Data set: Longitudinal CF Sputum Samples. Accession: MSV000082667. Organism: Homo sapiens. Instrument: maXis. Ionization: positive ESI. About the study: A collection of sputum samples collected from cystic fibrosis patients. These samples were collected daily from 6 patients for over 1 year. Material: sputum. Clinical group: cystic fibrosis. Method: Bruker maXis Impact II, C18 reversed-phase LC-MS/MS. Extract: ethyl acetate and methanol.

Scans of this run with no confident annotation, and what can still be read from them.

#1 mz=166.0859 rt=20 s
[77.041] 718, [91.056] 2886, [102.044] 1061, [103.054] 10000 [C8H7+ (CH5NO2 lost)], [104.056] 1019
[117.061] 526, [118.063] 1610, [120.080] 3835 [C8H10N+ (CH2O2 lost)], [121.083] 595
What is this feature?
Tentatively Phenylalanine, NC(Cc1ccccc1)C(=O)O or a related isomer (C9H11NO2, [M+H]+). A better scan would help confirm this.
Possible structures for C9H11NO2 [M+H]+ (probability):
  0.29 Phenylalanine, NC(Cc1ccccc1)C(=O)O
  0.71 something else

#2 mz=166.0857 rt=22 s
[91.054] 1827 [C7H7+ (C2H5NO2 lost)], [92.057] 487, [93.069] 463 [C7H9+ (C2H3NO2 lost)], [102.046] 1089 [C8H6+•], [103.054] 10000 [C8H7+ (CH5NO2 lost)]
[104.058] 523, [120.082] 3450 [C8H10N+ (CH2O2 lost)], [121.086] 490
Which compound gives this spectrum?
[M+H]+ of C9H11NO2; best candidate, uncertain: Phenylalanine, NC(Cc1ccccc1)C(=O)O.
Possible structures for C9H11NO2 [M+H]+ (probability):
  0.68 Phenylalanine, NC(Cc1ccccc1)C(=O)O
  0.32 something else

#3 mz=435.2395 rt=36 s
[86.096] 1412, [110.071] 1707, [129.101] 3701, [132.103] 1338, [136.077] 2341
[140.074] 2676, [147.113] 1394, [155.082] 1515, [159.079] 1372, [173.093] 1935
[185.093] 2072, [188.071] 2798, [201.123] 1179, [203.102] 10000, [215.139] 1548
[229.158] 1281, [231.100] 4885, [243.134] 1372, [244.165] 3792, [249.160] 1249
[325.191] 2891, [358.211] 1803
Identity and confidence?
Fragments with one fitting formula: 155.082 C7H11N2O2+, 147.113 C6H15N2O2+, 110.071 C5H8N3+, 86.096 C5H12N+. Often a marker: 110.071 (histidine immonium); isomers are possible.

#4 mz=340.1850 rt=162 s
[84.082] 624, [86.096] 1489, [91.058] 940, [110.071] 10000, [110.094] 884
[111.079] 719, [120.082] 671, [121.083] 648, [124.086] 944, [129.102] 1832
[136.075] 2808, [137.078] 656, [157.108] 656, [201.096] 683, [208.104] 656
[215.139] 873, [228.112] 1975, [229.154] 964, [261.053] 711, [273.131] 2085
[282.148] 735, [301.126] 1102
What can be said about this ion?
Fragments with one fitting formula: 157.108 C6H13N4O+, 136.075 C8H10NO+, 129.102 C6H13N2O+, 110.071 C5H8N3+, 86.096 C5H12N+. Often a marker: 136.075 (tyrosine immonium), 110.071 (histidine immonium); isomers are possible.

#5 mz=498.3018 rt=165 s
[85.043] 993, [110.068] 1906, [115.090] 1542, [129.100] 2795, [155.080] 1260
[172.083] 1283 [C5H10N5O2+], [181.102] 1906 [C14H13+], [188.067] 1594, [209.094] 1075 [C13H11N3+•], [226.120] 1060 [C12H18O4+•]
[227.095] 1453, [240.145] 2617 [C10H18N5O2+], [243.142] 1060, [251.113] 1283 [C11H15N4O3+], [268.142] 3997
[269.127] 1252 [C14H15N5O+•], [286.148] 1467, [287.153] 1498, [370.247] 1141 [C20H30N6O+•], [389.695] 1060
[399.234] 4626 [C17H31N6O5+ (C5H9NO lost)], [498.300] 10000 [C22H40N7O6+ precursor]
What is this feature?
Ion formula probably C22H40N7O6+. A better scan would help confirm this.
Possible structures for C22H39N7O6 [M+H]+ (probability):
  0.08 CC(C)CC(NC(=O)C(CCCNC(=N)N)NC(=O)C1CCC(=O)N1)C(=O)NC(C(=O)O)C(C)C (in silico)
  0.03 CCC(C)C(NC(=O)C(CCCNC(=N)N)NC(=O)C1CCC(=O)N1)C(=O)NC(C(=O)O)C(C)C (in silico)
  0.89 something else

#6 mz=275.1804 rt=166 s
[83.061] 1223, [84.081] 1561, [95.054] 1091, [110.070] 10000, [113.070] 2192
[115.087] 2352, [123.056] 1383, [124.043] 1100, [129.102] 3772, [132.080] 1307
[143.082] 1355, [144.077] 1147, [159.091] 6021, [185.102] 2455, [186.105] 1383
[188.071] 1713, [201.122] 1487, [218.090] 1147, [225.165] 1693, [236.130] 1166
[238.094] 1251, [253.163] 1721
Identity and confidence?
Fragments with one fitting formula: 115.087 C5H11N2O+, 84.081 C5H10N+. Often a marker: 84.081 (lysine or pipecolate immonium); isomers are possible.

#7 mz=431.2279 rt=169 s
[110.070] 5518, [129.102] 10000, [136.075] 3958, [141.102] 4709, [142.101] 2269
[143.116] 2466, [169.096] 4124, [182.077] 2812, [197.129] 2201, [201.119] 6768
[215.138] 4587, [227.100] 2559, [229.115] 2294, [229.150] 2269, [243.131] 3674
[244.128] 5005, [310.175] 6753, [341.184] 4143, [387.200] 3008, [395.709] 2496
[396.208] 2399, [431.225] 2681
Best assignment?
Fragments with one fitting formula: 141.102 C7H13N2O+.

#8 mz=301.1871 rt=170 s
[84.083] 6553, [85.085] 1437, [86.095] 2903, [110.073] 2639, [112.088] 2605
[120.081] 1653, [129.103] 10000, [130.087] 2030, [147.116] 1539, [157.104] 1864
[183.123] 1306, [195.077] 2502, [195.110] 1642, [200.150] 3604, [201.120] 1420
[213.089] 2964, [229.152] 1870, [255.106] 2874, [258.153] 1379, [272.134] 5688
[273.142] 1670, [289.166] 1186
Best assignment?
Fragments with one fitting formula: 147.116 C11H15+, 129.103 C6H13N2O+, 120.081 C8H10N+. Often a marker: 120.081 (phenylalanine immonium); isomers are possible.

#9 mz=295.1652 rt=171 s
[82.057] 536, [84.043] 1644, [84.080] 2991 [C5H10N+], [91.054] 4385 [C7H7+], [103.056] 1559
[110.071] 1886, [110.095] 586 [C7H12N+ (C8H11NO4 lost)], [111.075] 1267, [112.080] 600, [118.063] 941
[119.051] 3308, [120.056] 1041, [120.081] 5381 [C8H10N+ (C7H13NO4 lost)], [121.063] 1177, [129.105] 1000
[136.076] 10000 [C8H10NO+ (C7H13NO3 lost)], [139.087] 618 [C7H11N2O+ (C8H12O3 lost)], [147.082] 736, [157.074] 545, [166.099] 618
[167.092] 686, [170.060] 695
Identity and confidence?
Tentatively H-Tyr-Ile-OH, CCC(C)C(NC(=O)C(N)Cc1ccc(O)cc1)C(=O)O or a related isomer (C15H22N2O4, [M+H]+). Class: Carboxylic acids and derivatives.

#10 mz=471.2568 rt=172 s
[101.076] 1747, [110.072] 3381 [C5H8N3+], [115.086] 1549 [C5H11N2O+], [120.082] 1708, [129.066] 4570 [C5H9N2O2+]
[129.101] 4392 [C6H13N2O+], [136.076] 1871 [C8H10NO+], [141.066] 1622 [C6H9N2O2+], [155.084] 1832, [173.091] 1464
[183.109] 1838 [C4H15N4O4+], [186.088] 6260 [C7H12N3O3+], [197.129] 1642 [C10H17N2O2+], [201.122] 1490, [203.064] 1582 [C5H9N5O4+•]
[213.087] 1379, [215.138] 10000 [C10H19N2O3+], [216.143] 1819, [227.100] 1385, [229.165] 1438 [C10H21N4O2+]
[243.131] 1327, [314.132] 1379 [C11H18N6O5+•]
Identity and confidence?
Ion formula probably C20H35N6O7+. A better scan would help confirm this.

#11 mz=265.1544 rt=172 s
[84.043] 801 [C4H6NO+ (C10H15NO2 lost)], [84.077] 746, [93.047] 679, [101.060] 556 [C5H9O2+ (C9H12N2O lost)], [103.054] 3784 [C8H7+ (C6H14N2O3 lost)]
[110.070] 1858, [111.096] 935, [116.071] 770 [C5H10NO2+ (C9H11NO lost)], [117.058] 1021 [C8H7N+•], [119.074] 715
[120.081] 10000 [C8H10N+ (C6H11NO3 lost)], [121.086] 2286, [135.076] 550 [C4H11N2O3+ (C10H10 lost)], [139.080] 489, [146.059] 1155 [C9H8NO+ (C5H13NO2 lost)]
[149.071] 599 [C8H9N2O+ (C6H12O2 lost)], [151.019] 513, [153.001] 587, [154.101] 556, [155.123] 691
[162.032] 623, [178.142] 575
Annotation?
Likely formula C14H20N2O3 ([M+H]+, ion C14H21N2O3+). Class: Carboxylic acids and derivatives.
Possible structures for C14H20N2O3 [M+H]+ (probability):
  0.23 Phenylalanylvaline, CC(C)C(NC(=O)C(N)Cc1ccccc1)C(=O)O
  0.77 something else

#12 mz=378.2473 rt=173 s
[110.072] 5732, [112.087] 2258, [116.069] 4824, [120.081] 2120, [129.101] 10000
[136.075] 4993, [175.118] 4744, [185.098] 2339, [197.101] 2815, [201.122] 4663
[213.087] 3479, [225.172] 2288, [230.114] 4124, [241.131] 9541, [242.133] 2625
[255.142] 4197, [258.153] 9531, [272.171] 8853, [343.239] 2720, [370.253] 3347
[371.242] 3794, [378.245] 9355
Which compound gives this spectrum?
Fragments with one fitting formula: 136.075 C8H10NO+, 120.081 C8H10N+, 112.087 C5H10N3+. Often a marker: 136.075 (tyrosine immonium), 120.081 (phenylalanine immonium); isomers are possible.

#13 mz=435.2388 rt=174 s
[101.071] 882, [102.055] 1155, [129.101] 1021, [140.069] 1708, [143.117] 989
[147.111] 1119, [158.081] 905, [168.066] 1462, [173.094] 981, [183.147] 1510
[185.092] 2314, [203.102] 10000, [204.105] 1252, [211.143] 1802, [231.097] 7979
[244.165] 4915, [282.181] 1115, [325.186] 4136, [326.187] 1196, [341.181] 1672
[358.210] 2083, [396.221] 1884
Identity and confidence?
Probably not a sample metabolite as such: magnesium adduct ion, MgC15H38N3O8Na+.

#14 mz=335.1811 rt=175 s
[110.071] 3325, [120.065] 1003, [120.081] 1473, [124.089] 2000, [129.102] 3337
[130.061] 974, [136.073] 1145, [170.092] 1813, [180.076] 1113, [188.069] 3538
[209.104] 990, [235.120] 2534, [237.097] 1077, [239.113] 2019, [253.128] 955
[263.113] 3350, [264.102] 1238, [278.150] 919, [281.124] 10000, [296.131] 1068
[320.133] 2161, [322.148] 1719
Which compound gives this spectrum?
Fragments with one fitting formula: 170.092 C7H12N3O2+, 129.102 C6H13N2O+, 120.065 C4H10NO3+, 110.071 C5H8N3+. Often a marker: 110.071 (histidine immonium); isomers are possible.

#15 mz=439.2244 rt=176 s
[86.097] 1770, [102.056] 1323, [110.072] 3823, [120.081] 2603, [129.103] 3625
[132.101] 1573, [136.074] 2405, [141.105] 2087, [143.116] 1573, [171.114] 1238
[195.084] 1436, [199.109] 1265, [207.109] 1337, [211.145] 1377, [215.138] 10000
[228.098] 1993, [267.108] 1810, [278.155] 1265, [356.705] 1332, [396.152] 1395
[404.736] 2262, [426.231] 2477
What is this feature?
Fragments with one fitting formula: 132.101 C6H14NO2+, 120.081 C8H10N+, 86.097 C5H12N+. Often a marker: 120.081 (phenylalanine immonium), 86.097 (leucine or isoleucine immonium); isomers are possible.

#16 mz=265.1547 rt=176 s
[81.041] 427, [84.081] 1037 [C5H10N+ (C9H11NO3 lost)], [91.053] 693 [C7H7+ (C7H14N2O3 lost)], [92.049] 546 [C6H6N+ (C8H15NO3 lost)], [97.076] 445 [C5H9N2+ (C9H12O3 lost)]
[102.054] 643 [C4H8NO2+ (C10H13NO lost)], [103.054] 3652 [C8H7+ (C6H14N2O3 lost)], [104.057] 798, [108.084] 454, [110.072] 1175
[117.073] 459, [120.080] 10000 [C8H10N+ (C6H11NO3 lost)], [121.080] 840, [122.058] 445, [129.101] 840 [C6H13N2O+ (C8H8O2 lost)]
[130.106] 569, [137.106] 477, [158.077] 468, [159.091] 560 [C10H11N2+ (C4H10O3 lost)], [193.073] 532
[199.103] 523, [235.111] 486
Best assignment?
Ion formula probably C14H21N2O3+.

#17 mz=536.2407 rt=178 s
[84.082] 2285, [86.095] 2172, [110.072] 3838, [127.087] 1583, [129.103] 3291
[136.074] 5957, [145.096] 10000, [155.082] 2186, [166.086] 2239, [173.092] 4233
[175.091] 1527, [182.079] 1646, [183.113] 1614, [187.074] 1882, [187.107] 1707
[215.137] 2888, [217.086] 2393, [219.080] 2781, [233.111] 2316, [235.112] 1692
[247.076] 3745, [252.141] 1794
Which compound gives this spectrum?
Fragments with one fitting formula: 173.092 C7H13N2O3+, 155.082 C7H11N2O2+, 129.103 C6H13N2O+, 127.087 C6H11N2O+.

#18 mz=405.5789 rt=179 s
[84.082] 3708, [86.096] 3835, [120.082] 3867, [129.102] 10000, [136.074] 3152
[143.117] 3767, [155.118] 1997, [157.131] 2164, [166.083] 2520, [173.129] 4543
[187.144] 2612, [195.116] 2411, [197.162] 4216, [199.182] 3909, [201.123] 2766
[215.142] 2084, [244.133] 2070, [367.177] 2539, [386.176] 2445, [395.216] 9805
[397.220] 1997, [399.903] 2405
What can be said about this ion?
Fragments with one fitting formula: 173.129 C8H17N2O2+, 155.118 C8H15N2O+, 143.117 C7H15N2O+, 129.102 C6H13N2O+, 86.096 C5H12N+. Often a marker: 86.096 (leucine or isoleucine immonium); isomers are possible.

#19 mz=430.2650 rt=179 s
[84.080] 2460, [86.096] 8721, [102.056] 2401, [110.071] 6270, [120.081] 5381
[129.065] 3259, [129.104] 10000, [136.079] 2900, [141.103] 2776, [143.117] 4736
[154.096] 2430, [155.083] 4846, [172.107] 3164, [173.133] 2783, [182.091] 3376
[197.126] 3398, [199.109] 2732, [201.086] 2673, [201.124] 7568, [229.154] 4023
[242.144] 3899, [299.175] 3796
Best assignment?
Fragments with one fitting formula: 172.107 C7H14N3O2+, 143.117 C7H15N2O+, 129.065 C5H9N2O2+, 120.081 C8H10N+, 110.071 C5H8N3+, 86.096 C5H12N+, 84.080 C5H10N+. Often a marker: 120.081 (phenylalanine immonium), 110.071 (histidine immonium), 86.096 (leucine or isoleucine immonium); isomers are possible.

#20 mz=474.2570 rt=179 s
[84.081] 3989 [C5H10N+], [86.097] 4297 [C5H12N+], [110.071] 5244 [C5H8N3+], [120.081] 6333 [C8H10N+], [129.102] 10000 [C6H13N2O+]
[136.078] 4067, [167.079] 3018, [169.098] 3435 [C8H13N2O2+], [183.112] 3315 [C9H15N2O2+], [187.145] 3657
[197.125] 3716 [C5H17N4O4+], [198.076] 4219 [C9H12NO4+], [199.071] 3599 [C8H11N2O4+], [201.123] 3486 [C9H17N2O3+], [215.103] 3496
[215.138] 8081 [C10H19N2O3+], [216.099] 3035, [217.081] 3972 [C8H13N2O5+], [229.154] 3650 [C11H21N2O3+], [243.129] 4390 [C6H19N4O6+]
[244.093] 3035 [C9H14N3O5+], [298.140] 4690 [C13H20N3O5+ (C7H16N2O3 lost)]
Identity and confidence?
Ion formula probably C20H36N5O8+. A better scan would help confirm this.

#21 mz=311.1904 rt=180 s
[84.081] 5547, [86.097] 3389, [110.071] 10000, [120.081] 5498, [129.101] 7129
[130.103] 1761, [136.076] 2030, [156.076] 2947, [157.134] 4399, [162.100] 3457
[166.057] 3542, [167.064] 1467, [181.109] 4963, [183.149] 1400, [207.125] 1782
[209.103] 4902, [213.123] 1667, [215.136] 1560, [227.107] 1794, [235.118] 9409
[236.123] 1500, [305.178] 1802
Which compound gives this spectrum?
Fragments with one fitting formula: 157.134 C8H17N2O+, 136.076 C8H10NO+, 120.081 C8H10N+, 110.071 C5H8N3+, 84.081 C5H10N+. Often a marker: 136.076 (tyrosine immonium), 120.081 (phenylalanine immonium), 110.071 (histidine immonium); isomers are possible.

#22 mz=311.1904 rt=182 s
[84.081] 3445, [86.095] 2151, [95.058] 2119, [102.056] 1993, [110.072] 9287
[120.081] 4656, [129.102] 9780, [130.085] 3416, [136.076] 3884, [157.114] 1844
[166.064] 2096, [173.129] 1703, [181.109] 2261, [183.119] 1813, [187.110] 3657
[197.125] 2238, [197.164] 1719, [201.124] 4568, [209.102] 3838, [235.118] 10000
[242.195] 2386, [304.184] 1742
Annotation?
Fragments with one fitting formula: 129.102 C6H13N2O+, 120.081 C8H10N+, 84.081 C5H10N+. Often a marker: 120.081 (phenylalanine immonium), 84.081 (lysine or pipecolate immonium); isomers are possible.
